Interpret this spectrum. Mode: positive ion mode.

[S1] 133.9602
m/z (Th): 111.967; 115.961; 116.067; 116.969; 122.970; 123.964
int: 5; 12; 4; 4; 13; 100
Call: Reads as inorganic or metal-containing ion. Estimated probability 0.80. Eluted at 692 s.

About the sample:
Mass spectrometer: maXis
Run type: blank
Dataset: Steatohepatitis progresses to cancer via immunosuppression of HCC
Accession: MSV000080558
